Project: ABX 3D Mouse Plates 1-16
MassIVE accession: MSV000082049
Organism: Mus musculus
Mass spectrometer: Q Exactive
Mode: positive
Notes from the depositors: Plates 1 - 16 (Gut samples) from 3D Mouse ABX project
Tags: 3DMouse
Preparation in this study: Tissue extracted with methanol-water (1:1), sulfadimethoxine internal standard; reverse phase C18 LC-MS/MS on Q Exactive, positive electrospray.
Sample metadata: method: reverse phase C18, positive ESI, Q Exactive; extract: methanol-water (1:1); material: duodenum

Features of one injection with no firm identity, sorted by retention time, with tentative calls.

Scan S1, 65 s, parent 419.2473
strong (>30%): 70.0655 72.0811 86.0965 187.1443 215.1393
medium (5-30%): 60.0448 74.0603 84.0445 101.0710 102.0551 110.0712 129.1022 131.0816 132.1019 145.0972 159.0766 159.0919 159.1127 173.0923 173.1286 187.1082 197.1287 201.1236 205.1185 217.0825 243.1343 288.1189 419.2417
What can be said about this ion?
Best ion formula, uncertain: C18H35N4O7+.
Annotated peaks: 60.0448 C2H6NO+; 70.0655 C4H8N+; 72.0811 C4H10N+; 74.0603 C3H8NO+; 84.0445 C4H6NO+; 86.0965 C5H12N+; 101.0710 C4H9N2O+; 102.0551 C4H8NO2+; 110.0712 C5H8N3+; 131.0816 C5H11N2O2+; 132.1019 C6H14NO2+; 145.0972 C6H13N2O2+; 159.0766 C6H11N2O3+; 159.0919 C10H11N2+; 159.1127 C7H15N2O2+; 173.0923 C7H13N2O3+; 173.1286 C8H17N2O2+; 187.1082 C8H15N2O3+; 187.1443 C9H19N2O2+; 197.1287 C10H17N2O2+; 201.1236 C9H17N2O3+; 205.1185 C8H17N2O4+; 215.1393 C10H19N2O3+; 217.0825 C8H13N2O5+; 243.1343 C11H19N2O4+; 288.1189 C11H18N3O6+

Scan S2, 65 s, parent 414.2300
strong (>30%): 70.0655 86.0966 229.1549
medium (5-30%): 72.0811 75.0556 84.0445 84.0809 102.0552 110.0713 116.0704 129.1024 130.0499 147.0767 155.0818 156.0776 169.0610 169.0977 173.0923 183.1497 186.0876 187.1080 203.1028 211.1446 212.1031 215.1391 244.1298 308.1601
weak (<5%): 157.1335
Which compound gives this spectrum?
Fragments with one fitting formula: 173.0923 C7H13N2O3+, 169.0977 C8H13N2O2+, 169.0610 C7H9N2O3+, 155.0818 C7H11N2O2+, 147.0767 C5H11N2O3+, 130.0499 C5H8NO3+, 116.0704 C5H10NO2+, 110.0713 C5H8N3+, 102.0552 C4H8NO2+, 86.0966 C5H12N+, 84.0809 C5H10N+, 84.0445 C4H6NO+, 75.0556 C2H7N2O+, 72.0811 C4H10N+, 70.0655 C4H8N+. Possible markers: 110.0713 (histidine immonium), 86.0966 (leucine or isoleucine immonium), 84.0809 (lysine or pipecolate immonium). No formula scored well. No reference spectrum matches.

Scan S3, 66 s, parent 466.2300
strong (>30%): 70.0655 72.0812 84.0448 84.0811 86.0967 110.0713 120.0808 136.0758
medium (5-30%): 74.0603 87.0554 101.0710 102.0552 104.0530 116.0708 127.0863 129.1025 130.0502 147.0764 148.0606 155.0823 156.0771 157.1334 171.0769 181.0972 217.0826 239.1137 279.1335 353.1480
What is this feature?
Fragments with one fitting formula: 171.0769 C7H11N2O3+, 156.0771 C6H10N3O2+, 148.0606 C5H10NO4+, 147.0764 C5H11N2O3+, 136.0758 C8H10NO+, 130.0502 C5H8NO3+, 120.0808 C8H10N+, 116.0708 C5H10NO2+, 110.0713 C5H8N3+, 102.0552 C4H8NO2+, 101.0710 C4H9N2O+, 87.0554 C3H7N2O+, 86.0967 C5H12N+, 84.0811 C5H10N+, 84.0448 C4H6NO+, 74.0603 C3H8NO+, 72.0812 C4H10N+, 70.0655 C4H8N+. Possible markers: 136.0758 (tyrosine immonium), 120.0808 (phenylalanine immonium), 110.0713 (histidine immonium). Ranked ion formulas (unconfirmed): C21H32N5O7+ (96% of fragment height). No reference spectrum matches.

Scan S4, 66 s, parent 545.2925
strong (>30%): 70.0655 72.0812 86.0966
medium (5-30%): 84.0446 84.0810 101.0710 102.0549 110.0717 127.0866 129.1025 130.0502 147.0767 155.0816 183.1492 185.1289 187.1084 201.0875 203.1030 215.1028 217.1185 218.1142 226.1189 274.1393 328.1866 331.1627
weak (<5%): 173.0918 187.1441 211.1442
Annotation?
C23H41N6O9+; most likely C23H40N6O9 as [M+H]+. No structure assigned. Class: Polypeptides. A better scan would help confirm this.
Annotated peaks: 70.0655 C4H8N+; 72.0812 C4H10N+; 84.0446 C4H6NO+; 84.0810 C5H10N+; 86.0966 C5H12N+; 101.0710 C4H9N2O+; 102.0549 C4H8NO2+; 110.0717 C5H8N3+; 127.0866 C6H11N2O+; 130.0502 C5H8NO3+; 147.0767 C5H11N2O3+; 155.0816 C7H11N2O2+; 173.0918 C7H13N2O3+; 183.1492 C10H19N2O+; 185.1289 C9H17N2O2+; 187.1084 C8H15N2O3+; 187.1441 C9H19N2O2+; 203.1030 C8H15N2O4+; 211.1442 C11H19N2O2+; 215.1028 C9H15N2O4+; 217.1185 C9H17N2O4+; 218.1142 C8H16N3O4+; 226.1189 C10H16N3O3+; 274.1393 C11H20N3O5+; 328.1866 C15H26N3O5+

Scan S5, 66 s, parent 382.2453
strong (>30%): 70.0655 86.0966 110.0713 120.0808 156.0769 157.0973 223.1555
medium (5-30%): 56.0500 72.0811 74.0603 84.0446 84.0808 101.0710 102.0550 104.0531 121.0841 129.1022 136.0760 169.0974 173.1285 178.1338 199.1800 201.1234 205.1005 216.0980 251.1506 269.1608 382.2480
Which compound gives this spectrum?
Tentatively CCC(C)C(NC(=O)C(N)Cc1cnc[nH]1)C(=O)NC(CC(C)C)C(=O)O or a related isomer (C18H31N5O4, [M+H]+). Class: Polypeptides.
Annotated peaks: 56.0500 C3H6N+; 70.0655 C4H8N+; 72.0811 C4H10N+; 74.0603 C3H8NO+; 84.0446 C4H6NO+; 84.0808 C5H10N+; 86.0966 C5H12N+; 101.0710 C4H9N2O+; 102.0550 C4H8NO2+; 110.0713 C5H8N3+; 120.0808 C8H10N+; 136.0760 C8H10NO+; 156.0769 C6H10N3O2+; 157.0973 C7H13N2O2+; 169.0974 C8H13N2O2+; 173.1285 C8H17N2O2+; 178.1338 C10H16N3+; 199.1800 C11H23N2O+; 201.1234 C9H17N2O3+; 216.0980 C8H14N3O4+; 223.1555 C11H19N4O+; 251.1506 C12H19N4O2+; 269.1608 C12H21N4O3+; 382.2480 precursor

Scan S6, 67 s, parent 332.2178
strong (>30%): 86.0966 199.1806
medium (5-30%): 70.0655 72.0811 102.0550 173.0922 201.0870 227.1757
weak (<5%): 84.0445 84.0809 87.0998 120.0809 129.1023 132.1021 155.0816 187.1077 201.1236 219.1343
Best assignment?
C15H30N3O5+; most likely C15H29N3O5 as [M+H]+. No structure assigned.
Ranked candidates for C15H29N3O5 [M+H]+: Ile-Ile-Ser, CCC(C)C(N)C(=O)NC(C(=O)NC(CO)C(=O)O)C(C)CC 9%; Ile-Leu-Ser, CCC(C)C(N)C(=O)NC(CC(C)C)C(=O)NC(CO)C(=O)O 8%; Leu-Ile-Ser, CCC(C)C(NC(=O)C(N)CC(C)C)C(=O)NC(CO)C(=O)O 7%; Leu-Leu-Ser, CC(C)CC(N)C(=O)NC(CC(C)C)C(=O)NC(CO)C(=O)O 5%; none of these 71%
Annotated peaks: 70.0655 C4H8N+; 72.0811 C4H10N+; 86.0966 C5H12N+; 102.0550 C4H8NO2+; 155.0816 C7H11N2O2+; 173.0922 C7H13N2O3+; 187.1077 C8H15N2O3+; 199.1806 C11H23N2O+; 201.0870 C8H13N2O4+; 227.1757 C12H23N2O2+

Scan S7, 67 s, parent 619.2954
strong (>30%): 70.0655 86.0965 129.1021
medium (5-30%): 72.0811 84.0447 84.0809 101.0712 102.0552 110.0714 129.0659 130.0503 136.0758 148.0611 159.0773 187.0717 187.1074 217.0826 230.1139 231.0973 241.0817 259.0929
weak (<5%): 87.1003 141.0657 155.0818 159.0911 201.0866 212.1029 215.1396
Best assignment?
Fragments with one fitting formula: 136.0758 C8H10NO+, 130.0503 C5H8NO3+, 129.0659 C5H9N2O2+, 110.0714 C5H8N3+, 102.0552 C4H8NO2+, 101.0712 C4H9N2O+, 86.0965 C5H12N+, 84.0809 C5H10N+, 84.0447 C4H6NO+, 72.0811 C4H10N+, 70.0655 C4H8N+. Possible markers: 86.0965 (leucine or isoleucine immonium), 84.0809 (lysine or pipecolate immonium), 84.0447 (glutamate or glutamine fragment). No formula scored well. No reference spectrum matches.

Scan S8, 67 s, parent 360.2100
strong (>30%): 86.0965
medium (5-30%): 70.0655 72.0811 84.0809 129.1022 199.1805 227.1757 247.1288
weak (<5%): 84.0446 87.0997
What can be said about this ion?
Fragments with one fitting formula: 86.0965 C5H12N+, 84.0809 C5H10N+, 72.0811 C4H10N+, 70.0655 C4H8N+. Possible markers: 86.0965 (leucine or isoleucine immonium). Ranked ion formulas (unconfirmed): C20H30N3OS+ (74% of fragment height). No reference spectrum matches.

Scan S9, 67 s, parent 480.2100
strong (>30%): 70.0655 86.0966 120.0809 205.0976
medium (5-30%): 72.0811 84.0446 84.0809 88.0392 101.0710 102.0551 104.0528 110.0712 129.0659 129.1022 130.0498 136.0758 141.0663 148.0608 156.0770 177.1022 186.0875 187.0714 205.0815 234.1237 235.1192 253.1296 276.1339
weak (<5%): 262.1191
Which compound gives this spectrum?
Best ion formula, uncertain: C21H30N5O8+.
Annotated peaks: 70.0655 C4H8N+; 72.0811 C4H10N+; 84.0446 C4H6NO+; 84.0809 C5H10N+; 86.0966 C5H12N+; 88.0392 C3H6NO2+; 101.0710 C4H9N2O+; 102.0551 C4H8NO2+; 110.0712 C5H8N3+; 120.0809 C8H10N+; 129.0659 C5H9N2O2+; 130.0498 C5H8NO3+; 136.0758 C8H10NO+; 141.0663 C6H9N2O2+; 148.0608 C5H10NO4+; 156.0770 C6H10N3O2+; 177.1022 C10H13N2O+; 186.0875 C7H12N3O3+; 187.0714 C7H11N2O4+; 205.0815 C7H13N2O5+; 205.0976 C11H13N2O2+; 234.1237 C12H16N3O2+; 235.1192 C11H15N4O2+; 253.1296 C11H17N4O3+; 262.1191 C13H16N3O3+; 276.1339 C14H18N3O3+

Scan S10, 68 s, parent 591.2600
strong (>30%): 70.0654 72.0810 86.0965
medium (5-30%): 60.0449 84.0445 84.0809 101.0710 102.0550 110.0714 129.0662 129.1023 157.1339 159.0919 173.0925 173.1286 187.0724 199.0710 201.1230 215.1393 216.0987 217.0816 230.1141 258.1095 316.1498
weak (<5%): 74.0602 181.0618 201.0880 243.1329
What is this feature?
Fragments with one fitting formula: 173.1286 C8H17N2O2+, 173.0925 C7H13N2O3+, 159.0919 C10H11N2+, 157.1339 C8H17N2O+, 129.0662 C5H9N2O2+, 110.0714 C5H8N3+, 102.0550 C4H8NO2+, 101.0710 C4H9N2O+, 86.0965 C5H12N+, 84.0809 C5H10N+, 84.0445 C4H6NO+, 72.0810 C4H10N+, 70.0654 C4H8N+, 60.0449 C2H6NO+. Possible markers: 86.0965 (leucine or isoleucine immonium), 84.0445 (glutamate or glutamine fragment), 70.0654 (proline immonium). No formula scored well. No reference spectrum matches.

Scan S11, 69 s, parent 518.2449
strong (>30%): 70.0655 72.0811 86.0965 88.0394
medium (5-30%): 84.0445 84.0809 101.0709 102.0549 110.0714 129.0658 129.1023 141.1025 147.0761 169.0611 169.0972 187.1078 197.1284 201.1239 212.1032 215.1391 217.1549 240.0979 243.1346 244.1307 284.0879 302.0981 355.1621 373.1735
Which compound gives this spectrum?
C21H36N5O10+; most likely C21H35N5O10 as [M+H]+. No structure assigned.
Annotated peaks: 70.0655 C4H8N+; 72.0811 C4H10N+; 84.0445 C4H6NO+; 84.0809 C5H10N+; 86.0965 C5H12N+; 88.0394 C3H6NO2+; 101.0709 C4H9N2O+; 102.0549 C4H8NO2+; 110.0714 C5H8N3+; 129.0658 C5H9N2O2+; 141.1025 C7H13N2O+; 147.0761 C5H11N2O3+; 169.0611 C7H9N2O3+; 169.0972 C8H13N2O2+; 187.1078 C8H15N2O3+; 197.1284 C10H17N2O2+; 201.1239 C9H17N2O3+; 212.1032 C9H14N3O3+; 215.1391 C10H19N2O3+; 217.1549 C10H21N2O3+; 240.0979 C10H14N3O4+; 243.1346 C11H19N2O4+; 284.0879 C11H14N3O6+; 302.0981 C11H16N3O7+; 355.1621 C15H23N4O6+

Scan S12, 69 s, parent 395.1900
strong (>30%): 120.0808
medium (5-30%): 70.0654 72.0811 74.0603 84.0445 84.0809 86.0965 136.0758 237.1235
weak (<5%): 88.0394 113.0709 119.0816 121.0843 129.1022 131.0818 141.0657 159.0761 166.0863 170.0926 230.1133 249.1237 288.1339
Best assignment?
Best ion formula, uncertain: C16H28N4NaO6+. Another ion of the same compound would help confirm this.
Annotated peaks: 70.0654 C4H8N+; 72.0811 C4H10N+; 74.0603 C3H8NO+; 84.0445 C4H6NO+; 84.0809 C5H10N+; 86.0965 C5H12N+; 119.0816 C4H11N2O2+; 120.0808 C8H10N+; 136.0758 C8H10NO+; 141.0657 C6H9N2O2+; 166.0863 C9H12NO2+; 237.1235 C12H17N2O3+

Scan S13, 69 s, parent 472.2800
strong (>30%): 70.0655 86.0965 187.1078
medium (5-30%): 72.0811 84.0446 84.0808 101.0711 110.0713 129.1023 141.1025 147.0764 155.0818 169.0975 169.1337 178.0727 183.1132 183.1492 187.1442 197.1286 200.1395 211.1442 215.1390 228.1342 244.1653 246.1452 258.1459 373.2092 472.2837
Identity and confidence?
Fragments with one fitting formula: 169.1337 C9H17N2O+, 169.0975 C8H13N2O2+, 155.0818 C7H11N2O2+, 147.0764 C5H11N2O3+, 141.1025 C7H13N2O+, 110.0713 C5H8N3+, 101.0711 C4H9N2O+, 86.0965 C5H12N+, 84.0808 C5H10N+, 84.0446 C4H6NO+, 72.0811 C4H10N+, 70.0655 C4H8N+. Possible markers: 86.0965 (leucine or isoleucine immonium), 70.0655 (proline immonium). Ranked ion formulas (unconfirmed): C26H38N3O5+ (97% of fragment height). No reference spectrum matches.

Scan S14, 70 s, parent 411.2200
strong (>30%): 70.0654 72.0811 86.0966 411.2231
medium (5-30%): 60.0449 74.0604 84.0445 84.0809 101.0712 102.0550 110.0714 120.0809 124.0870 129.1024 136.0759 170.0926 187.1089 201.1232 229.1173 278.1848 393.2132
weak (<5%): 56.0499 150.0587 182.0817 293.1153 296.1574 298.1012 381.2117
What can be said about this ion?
C17H32N4NaO6+; most likely C17H32N4O6 as [M+Na]+. No structure assigned. A better scan would help confirm this.
Annotated peaks: 56.0499 C3H6N+; 60.0449 C2H6NO+; 70.0654 C4H8N+; 72.0811 C4H10N+; 74.0604 C3H8NO+; 84.0445 C4H6NO+; 84.0809 C5H10N+; 86.0966 C5H12N+; 101.0712 C4H9N2O+; 102.0550 C4H8NO2+; 110.0714 C5H8N3+; 120.0809 C8H10N+; 124.0870 C6H10N3+; 136.0759 C8H10NO+; 170.0926 C7H12N3O2+; 182.0817 C9H12NO3+; 187.1089 C11H16NaO+; 201.1232 C9H17N2O3+; 278.1848 C13H25N3NaO2+; 296.1574 C12H23N3NaO4+; 298.1012 C10H17N3NaO6+; 381.2117 C16H30N4NaO5+; 411.2231 precursor

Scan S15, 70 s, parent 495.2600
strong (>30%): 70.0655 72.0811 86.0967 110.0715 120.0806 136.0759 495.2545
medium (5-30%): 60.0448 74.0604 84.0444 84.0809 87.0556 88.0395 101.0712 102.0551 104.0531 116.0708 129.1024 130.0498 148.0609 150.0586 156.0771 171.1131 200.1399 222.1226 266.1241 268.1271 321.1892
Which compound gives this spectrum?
Fragments with one fitting formula: 171.1131 C8H15N2O2+, 156.0771 C6H10N3O2+, 136.0759 C8H10NO+, 130.0498 C5H8NO3+, 120.0806 C8H10N+, 116.0708 C5H10NO2+, 110.0715 C5H8N3+, 102.0551 C4H8NO2+, 101.0712 C4H9N2O+, 88.0395 C3H6NO2+, 87.0556 C3H7N2O+, 86.0967 C5H12N+, 84.0809 C5H10N+, 84.0444 C4H6NO+, 74.0604 C3H8NO+, 72.0811 C4H10N+, 70.0655 C4H8N+, 60.0448 C2H6NO+. Possible markers: 136.0759 (tyrosine immonium), 120.0806 (phenylalanine immonium), 110.0715 (histidine immonium). Ranked ion formulas (unconfirmed): C27H35N4O5+ (93% of fragment height). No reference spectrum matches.

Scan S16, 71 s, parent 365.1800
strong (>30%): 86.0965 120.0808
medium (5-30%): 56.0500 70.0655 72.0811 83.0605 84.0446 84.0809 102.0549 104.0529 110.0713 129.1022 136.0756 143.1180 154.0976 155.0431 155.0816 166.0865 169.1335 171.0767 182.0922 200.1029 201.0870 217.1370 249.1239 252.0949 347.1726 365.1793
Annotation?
Fragments with one fitting formula: 171.0767 C7H11N2O3+, 169.1335 C9H17N2O+, 155.0816 C7H11N2O2+, 154.0976 C7H12N3O+, 143.1180 C7H15N2O+, 136.0756 C8H10NO+, 120.0808 C8H10N+, 110.0713 C5H8N3+, 102.0549 C4H8NO2+, 86.0965 C5H12N+, 84.0809 C5H10N+, 84.0446 C4H6NO+, 83.0605 C4H7N2+, 72.0811 C4H10N+, 70.0655 C4H8N+, 56.0500 C3H6N+. Possible markers: 120.0808 (phenylalanine immonium), 110.0713 (histidine immonium), 86.0965 (leucine or isoleucine immonium). Ranked ion formulas (unconfirmed): C15H26N4NaO5+ (87% of fragment height). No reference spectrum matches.

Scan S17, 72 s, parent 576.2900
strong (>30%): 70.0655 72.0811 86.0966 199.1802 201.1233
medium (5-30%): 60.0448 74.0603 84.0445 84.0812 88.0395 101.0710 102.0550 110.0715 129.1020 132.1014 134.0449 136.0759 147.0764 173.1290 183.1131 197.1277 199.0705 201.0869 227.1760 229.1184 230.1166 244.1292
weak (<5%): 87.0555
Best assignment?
C24H42N5O11+; most likely C24H41N5O11 as [M+H]+. No structure assigned.
Annotated peaks: 60.0448 C2H6NO+; 70.0655 C4H8N+; 72.0811 C4H10N+; 74.0603 C3H8NO+; 84.0445 C4H6NO+; 84.0812 C5H10N+; 86.0966 C5H12N+; 87.0555 C3H7N2O+; 88.0395 C3H6NO2+; 101.0710 C4H9N2O+; 102.0550 C4H8NO2+; 110.0715 C5H8N3+; 132.1014 C6H14NO2+; 134.0449 C4H8NO4+; 136.0759 C8H10NO+; 147.0764 C5H11N2O3+; 173.1290 C8H17N2O2+; 183.1131 C9H15N2O2+; 199.1802 C11H23N2O+; 201.0869 C8H13N2O4+; 201.1233 C9H17N2O3+; 227.1760 C12H23N2O2+; 229.1184 C10H17N2O4+; 244.1292 C10H18N3O4+

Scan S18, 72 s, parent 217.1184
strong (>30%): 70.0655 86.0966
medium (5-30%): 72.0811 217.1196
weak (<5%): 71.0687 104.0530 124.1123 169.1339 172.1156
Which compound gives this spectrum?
Likely prolylthreonine, CC(O)C(NC(=O)C1CCCN1)C(=O)O or a close isomer (C9H16N2O4, [M+H]+). Class: Carboxylic acids and derivatives.
Ranked candidates for C9H16N2O4 [M+H]+: prolylthreonine, CC(O)C(NC(=O)C1CCCN1)C(=O)O 73%; none of these 27%
Annotated peaks: 70.0655 C4H8N+; 72.0811 C4H10N+; 86.0966 C5H12N+; 217.1196 precursor

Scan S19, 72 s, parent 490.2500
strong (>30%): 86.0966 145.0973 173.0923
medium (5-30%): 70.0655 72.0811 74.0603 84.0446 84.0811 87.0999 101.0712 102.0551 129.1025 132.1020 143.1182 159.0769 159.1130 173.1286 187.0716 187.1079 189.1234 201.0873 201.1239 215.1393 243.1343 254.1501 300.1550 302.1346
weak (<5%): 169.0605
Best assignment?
Best ion formula, uncertain: C20H36N5O9+. Another ion of the same compound would help confirm this.
Annotated peaks: 70.0655 C4H8N+; 72.0811 C4H10N+; 74.0603 C3H8NO+; 84.0446 C4H6NO+; 84.0811 C5H10N+; 86.0966 C5H12N+; 101.0712 C4H9N2O+; 102.0551 C4H8NO2+; 132.1020 C6H14NO2+; 143.1182 C7H15N2O+; 145.0973 C6H13N2O2+; 159.0769 C6H11N2O3+; 159.1130 C7H15N2O2+; 169.0605 C7H9N2O3+; 173.0923 C7H13N2O3+; 173.1286 C8H17N2O2+; 187.0716 C7H11N2O4+; 187.1079 C8H15N2O3+; 189.1234 C8H17N2O3+; 201.0873 C8H13N2O4+; 201.1239 C9H17N2O3+; 215.1393 C10H19N2O3+; 243.1343 C11H19N2O4+; 254.1501 C12H20N3O3+; 300.1550 C13H22N3O5+; 302.1346 C12H20N3O6+
